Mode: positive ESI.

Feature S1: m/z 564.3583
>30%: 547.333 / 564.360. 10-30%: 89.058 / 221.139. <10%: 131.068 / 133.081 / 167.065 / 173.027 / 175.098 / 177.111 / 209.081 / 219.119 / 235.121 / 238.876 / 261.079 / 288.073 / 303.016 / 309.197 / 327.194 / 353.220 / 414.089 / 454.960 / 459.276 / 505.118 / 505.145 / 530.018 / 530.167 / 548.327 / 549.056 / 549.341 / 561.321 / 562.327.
[M+NH4]+ of C24H50O13, probably dodecaethylene glycol, OCCOCCOCCOCCOCCOCCOCCOCCOCCOCCOCCOCCO. This scan alone may not settle the call. Confidence 0.80. RT = 3.0 min.
Peak formulas, by exact mass: 175.098 C8H15O4+; 177.111 C8H17O4+ (piece *CCOCCOCCOCCO); 209.081 C11H13O4+; 221.139 C10H21O5+ (piece *CCOCCOCCOCCOCCO); 459.276 C20H43O11+ (piece *OCCOCCOCCOCCOCCOCCOCCOCCOCCOCCO); 547.333 C24H51O13+ loss of NH3; 548.327 C23H50NO13+ loss of CH4; 564.360 C24H54NO13+ (precursor)
Structure candidates for C24H50O13 [M+NH4]+, most likely first: dodecaethylene glycol, OCCOCCOCCOCCOCCOCCOCCOCCOCCOCCOCCOCCO 0.80; not listed 0.20

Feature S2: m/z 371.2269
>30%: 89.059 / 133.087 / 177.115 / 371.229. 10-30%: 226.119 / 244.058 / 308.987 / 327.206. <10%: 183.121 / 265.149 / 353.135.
Ion formula C16H35O9+; adduct and structure open. This scan alone may not settle the call. Confidence 0.92. RT = 2.6 min.
Peak formulas, by exact mass: 89.059 C4H9O2+; 133.087 C6H13O3+; 371.229 C16H35O9+ (precursor)

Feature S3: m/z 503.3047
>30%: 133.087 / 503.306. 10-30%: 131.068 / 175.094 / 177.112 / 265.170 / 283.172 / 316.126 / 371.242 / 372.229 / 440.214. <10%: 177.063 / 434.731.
Ion formula C22H47O12+; adduct and structure open. RT = 3.0 min

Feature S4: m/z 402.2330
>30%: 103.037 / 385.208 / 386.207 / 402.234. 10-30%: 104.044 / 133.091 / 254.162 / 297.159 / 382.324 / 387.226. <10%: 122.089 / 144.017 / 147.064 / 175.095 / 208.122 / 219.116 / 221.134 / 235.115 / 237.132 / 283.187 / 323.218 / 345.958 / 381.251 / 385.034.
Best ion formula, uncertain: C20H33N3NaO4+. This scan alone may not settle the call. Confidence 0.71. RT = 2.7 min.
Peak formulas, by exact mass: 147.064 C6H11O4+; 175.095 C8H15O4+; 221.134 C17H17+ loss of C3H16N3NaO4; 254.162 C14H21N3Na+ loss of C6H12O4; 283.187 C14H28NaO4+ loss of C6H5N3; 297.159 C18H21N2O2+ loss of C2H12NNaO2; 385.208 C20H30N2NaO4+ loss of NH3; 386.207 C19H29N3NaO4+ loss of CH4; 402.234 C20H33N3NaO4+ (precursor)

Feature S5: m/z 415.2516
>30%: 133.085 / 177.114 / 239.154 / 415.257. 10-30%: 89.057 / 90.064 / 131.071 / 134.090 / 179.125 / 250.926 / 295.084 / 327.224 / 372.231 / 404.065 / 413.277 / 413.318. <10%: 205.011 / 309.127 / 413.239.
Best ion formula, uncertain: C18H39O10+. Some main peaks are unassigned, so the spectrum may be mixed. RT = 2.8 min

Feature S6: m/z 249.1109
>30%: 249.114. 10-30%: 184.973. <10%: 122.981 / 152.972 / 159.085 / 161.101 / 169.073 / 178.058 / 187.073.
Best ion formula, uncertain: C14H17O4+. This scan alone may not settle the call. RT = 2.9 min

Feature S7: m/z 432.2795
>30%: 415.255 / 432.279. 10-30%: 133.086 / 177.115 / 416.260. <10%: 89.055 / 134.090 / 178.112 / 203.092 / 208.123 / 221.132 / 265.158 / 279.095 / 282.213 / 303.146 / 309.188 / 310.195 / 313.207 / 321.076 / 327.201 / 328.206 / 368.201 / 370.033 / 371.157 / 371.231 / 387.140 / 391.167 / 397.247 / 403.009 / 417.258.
Best ion formula, uncertain: C18H42NO10+. This ion alone may not settle the call. Confidence 0.87. RT = 2.8 min.
Peak formulas, by exact mass: 133.086 C6H13O3+; 177.115 C11H15NO+•; 327.201 C14H31O8+ loss of C4H11NO2; 415.255 C18H39O10+ loss of NH3; 432.279 C18H42NO10+ (precursor)

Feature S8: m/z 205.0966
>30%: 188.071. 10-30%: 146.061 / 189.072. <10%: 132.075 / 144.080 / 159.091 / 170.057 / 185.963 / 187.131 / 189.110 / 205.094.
[M+H]+ of C11H12N2O2, probably Tryptophan, NC(Cc1c[nH]c2ccccc12)C(=O)O. Confidence 0.82. RT = 1.8 min.
Peak formulas, by exact mass: 144.080 C10H10N+ loss of CH3NO2; 146.061 C9H8NO+ loss of C2H5NO; 159.091 C10H11N2+ tryptophan immonium; 188.071 C11H10NO2+ loss of NH3
Structure candidates for C11H12N2O2 [M+H]+, most likely first: Tryptophan, NC(Cc1c[nH]c2ccccc12)C(=O)O 0.82; not listed 0.18

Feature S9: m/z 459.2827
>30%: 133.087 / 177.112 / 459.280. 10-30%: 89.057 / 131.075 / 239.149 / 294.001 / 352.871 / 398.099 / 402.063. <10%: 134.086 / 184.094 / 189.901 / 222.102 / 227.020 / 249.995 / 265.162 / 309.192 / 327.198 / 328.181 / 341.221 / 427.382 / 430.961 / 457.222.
[M+H]+ of C20H42O11, probably decaethylene glycol, OCCOCCOCCOCCOCCOCCOCCOCCOCCOCCO. RT = 2.9 min

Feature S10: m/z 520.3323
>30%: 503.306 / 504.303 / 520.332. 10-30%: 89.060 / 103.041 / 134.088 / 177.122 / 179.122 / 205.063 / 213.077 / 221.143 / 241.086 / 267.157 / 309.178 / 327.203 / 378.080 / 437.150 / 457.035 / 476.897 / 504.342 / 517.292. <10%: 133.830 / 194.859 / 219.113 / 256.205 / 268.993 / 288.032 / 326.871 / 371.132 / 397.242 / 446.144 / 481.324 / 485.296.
Ion formula C22H50NO12+; adduct and structure open. This scan alone may not settle the call. RT = 2.9 min

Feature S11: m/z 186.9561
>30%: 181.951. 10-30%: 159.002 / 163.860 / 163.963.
Reads as inorganic or metal-containing ion. This scan alone may not settle the call. Confidence 0.78. RT = 0.8 min

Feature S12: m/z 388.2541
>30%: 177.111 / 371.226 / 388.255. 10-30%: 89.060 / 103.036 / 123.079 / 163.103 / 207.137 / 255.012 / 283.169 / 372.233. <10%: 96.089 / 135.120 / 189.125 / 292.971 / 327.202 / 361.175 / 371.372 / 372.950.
[M+NH4]+ of C16H34O9, probably Octaethylene glycol, OCCOCCOCCOCCOCCOCCOCCOCCO. This scan alone may not settle the call. Confidence 0.85. RT = 2.6 min.
Peak formulas, by exact mass: 89.060 C4H9O2+ (piece *CCOCCO); 123.079 C8H11O+; 177.111 C8H17O4+ (piece *CCOCCOCCOCCO); 207.137 C13H19O2+ loss of C3H19NO7; 327.202 C14H31O8+ (piece *OCCOCCOCCOCCOCCOCCOCCO); 371.226 C16H35O9+ loss of NH3; 388.255 C16H38NO9+ (precursor)
Structure candidates for C16H34O9 [M+NH4]+, most likely first: Octaethylene glycol, OCCOCCOCCOCCOCCOCCOCCOCCO 0.85; not listed 0.15

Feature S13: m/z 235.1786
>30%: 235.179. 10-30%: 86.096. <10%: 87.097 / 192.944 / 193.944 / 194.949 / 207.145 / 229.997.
Ion C14H23N2O+, likely [M+H]+ of C14H22N2O; structure open. This scan alone may not settle the call. Confidence 0.88. RT = 2.6 min.
Peak formulas, by exact mass: 86.096 C5H12N+ loss of C9H11NO; 235.179 C14H23N2O+ (precursor)

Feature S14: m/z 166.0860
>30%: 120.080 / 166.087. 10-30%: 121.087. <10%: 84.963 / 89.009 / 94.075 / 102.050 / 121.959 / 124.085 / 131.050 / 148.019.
Best ion formula, uncertain: C9H12NO2+. This scan alone may not settle the call. Confidence 0.90. RT = 0.9 min.
Peak formulas, by exact mass: 120.080 C8H10N+ loss of CH2O2; 131.050 C9H7O+ loss of H2O + NH3; 166.087 C9H12NO2+ (precursor)
Structure candidates, most likely first: Cinnamic acid, O=C(O)C=Cc1ccccc1 as [M+NH4]+ 0.29; Phenylalanine, NC(Cc1ccccc1)C(=O)O as [M+H]+ 0.05; not listed 0.66

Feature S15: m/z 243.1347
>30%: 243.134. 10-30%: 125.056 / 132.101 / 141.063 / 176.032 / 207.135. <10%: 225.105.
Best ion formula, uncertain: C11H19N2O4+. This scan alone may not settle the call. RT = 2.6 min

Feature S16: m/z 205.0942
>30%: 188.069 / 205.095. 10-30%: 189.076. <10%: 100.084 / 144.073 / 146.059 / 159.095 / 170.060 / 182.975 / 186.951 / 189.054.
Best ion formula, uncertain: C9H14N2NaO2+. This ion alone may not settle the call. Confidence 0.76. RT = 1.8 min.
Peak formulas, by exact mass: 146.059 C9H8NO+ loss of H6NNaO; 188.069 C9H11NNaO2+ loss of NH3; 189.076 C9H12NNaO2+•; 205.095 C9H14N2NaO2+ (precursor)

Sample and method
Species: Homo sapiens
Mass spectrometer: maXis
Preparation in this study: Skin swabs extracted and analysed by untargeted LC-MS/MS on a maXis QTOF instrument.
Clinical group: healthy
Material: skin swab
Dataset: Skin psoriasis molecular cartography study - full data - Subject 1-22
